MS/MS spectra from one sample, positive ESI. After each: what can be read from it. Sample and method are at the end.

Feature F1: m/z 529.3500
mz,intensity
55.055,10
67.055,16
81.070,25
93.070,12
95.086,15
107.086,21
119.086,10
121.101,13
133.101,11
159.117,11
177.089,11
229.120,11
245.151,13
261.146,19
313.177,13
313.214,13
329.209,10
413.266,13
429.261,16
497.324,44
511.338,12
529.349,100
Low-mass fragments fit 119.086 C9H11+, 107.086 C8H11+, 95.086 C7H11+, 93.070 C7H9+, 81.070 C6H9+, 67.055 C5H7+, 55.055 C4H7+. tR 6.2 min.

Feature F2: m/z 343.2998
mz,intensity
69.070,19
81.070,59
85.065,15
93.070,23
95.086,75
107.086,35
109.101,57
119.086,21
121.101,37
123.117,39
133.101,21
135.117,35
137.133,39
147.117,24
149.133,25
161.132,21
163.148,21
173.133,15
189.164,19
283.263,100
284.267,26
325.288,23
Low-mass fragments fit 173.133 C13H17+, 163.148 C12H19+, 161.132 C12H17+, 149.133 C11H17+, 137.133 C10H17+, 123.117 C9H15+, 119.086 C9H11+, 109.101 C8H13+, 107.086 C8H11+, 95.086 C7H11+, 93.070 C7H9+, 81.070 C6H9+, 69.070 C5H9+. tR 6.2 min.

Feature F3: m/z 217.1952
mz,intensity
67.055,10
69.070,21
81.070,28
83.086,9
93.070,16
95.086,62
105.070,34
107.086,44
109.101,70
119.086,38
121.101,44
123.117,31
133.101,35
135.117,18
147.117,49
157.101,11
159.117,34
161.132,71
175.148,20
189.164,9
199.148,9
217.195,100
The ion at 109.101 would be the monomer if this is a proton-bound dimer. Low-mass fragments fit 161.132 C12H17+, 123.117 C9H15+, 119.086 C9H11+, 109.101 C8H13+, 107.086 C8H11+, 105.070 C8H9+, 95.086 C7H11+, 93.070 C7H9+, 83.086 C6H11+, 81.070 C6H9+, 69.070 C5H9+, 67.055 C5H7+. tR 6.2 min.

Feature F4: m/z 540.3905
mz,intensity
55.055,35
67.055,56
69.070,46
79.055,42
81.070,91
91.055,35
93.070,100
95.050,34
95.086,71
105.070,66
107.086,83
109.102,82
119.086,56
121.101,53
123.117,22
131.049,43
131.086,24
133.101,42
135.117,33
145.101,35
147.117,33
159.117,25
Low-mass fragments fit 131.086 C10H11+, 123.117 C9H15+, 119.086 C9H11+, 109.102 C8H13+, 107.086 C8H11+, 105.070 C8H9+, 95.086 C7H11+, 93.070 C7H9+, 91.055 C7H7+, 81.070 C6H9+, 79.055 C6H7+, 69.070 C5H9+, 67.055 C5H7+, 55.055 C4H7+. Possible markers: 91.055 (benzyl or tropylium). tR 6.3 min.

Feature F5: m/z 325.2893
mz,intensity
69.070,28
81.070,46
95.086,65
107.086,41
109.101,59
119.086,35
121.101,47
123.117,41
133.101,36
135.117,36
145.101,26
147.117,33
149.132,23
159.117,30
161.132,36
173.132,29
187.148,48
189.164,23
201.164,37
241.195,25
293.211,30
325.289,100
Low-mass fragments fit 173.132 C13H17+, 161.132 C12H17+, 149.132 C11H17+, 123.117 C9H15+, 119.086 C9H11+, 109.101 C8H13+, 107.086 C8H11+, 95.086 C7H11+, 81.070 C6H9+, 69.070 C5H9+. tR 6.3 min.

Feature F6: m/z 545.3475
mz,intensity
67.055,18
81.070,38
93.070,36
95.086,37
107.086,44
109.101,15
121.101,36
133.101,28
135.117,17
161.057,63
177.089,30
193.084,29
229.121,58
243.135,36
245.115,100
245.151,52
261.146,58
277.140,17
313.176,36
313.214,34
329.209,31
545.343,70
Low-mass fragments fit 109.101 C8H13+, 107.086 C8H11+, 95.086 C7H11+, 93.070 C7H9+, 81.070 C6H9+, 67.055 C5H7+. tR 6.3 min.

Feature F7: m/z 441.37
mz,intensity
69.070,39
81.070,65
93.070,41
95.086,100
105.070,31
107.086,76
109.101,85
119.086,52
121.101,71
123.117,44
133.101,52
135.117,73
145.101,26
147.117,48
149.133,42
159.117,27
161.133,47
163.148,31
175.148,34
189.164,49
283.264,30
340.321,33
Low-mass fragments fit 163.148 C12H19+, 161.133 C12H17+, 149.133 C11H17+, 123.117 C9H15+, 119.086 C9H11+, 109.101 C8H13+, 107.086 C8H11+, 105.070 C8H9+, 95.086 C7H11+, 93.070 C7H9+, 81.070 C6H9+, 69.070 C5H9+. tR 6.3 min.

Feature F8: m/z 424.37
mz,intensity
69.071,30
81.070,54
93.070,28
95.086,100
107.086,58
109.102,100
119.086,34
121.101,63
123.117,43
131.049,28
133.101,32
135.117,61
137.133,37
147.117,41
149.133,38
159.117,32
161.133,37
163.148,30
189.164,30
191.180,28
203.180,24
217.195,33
Low-mass fragments fit 163.148 C12H19+, 161.133 C12H17+, 149.133 C11H17+, 137.133 C10H17+, 123.117 C9H15+, 119.086 C9H11+, 109.102 C8H13+, 107.086 C8H11+, 95.086 C7H11+, 93.070 C7H9+, 81.070 C6H9+, 69.071 C5H9+. tR 6.3 min.

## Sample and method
Organism or sample type: Euphorbiaceae
Mass spectrometer: Q-Exactive Plus
Preparation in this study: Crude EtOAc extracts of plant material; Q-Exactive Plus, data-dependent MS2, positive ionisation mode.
Method: Q-Exactive Plus, ddMS2, positive mode
Material: plant crude extract
Extract: ethyl acetate
Setting: New Caledonia
Study: New Caledonian Euphorbiaceae part1
MassIVE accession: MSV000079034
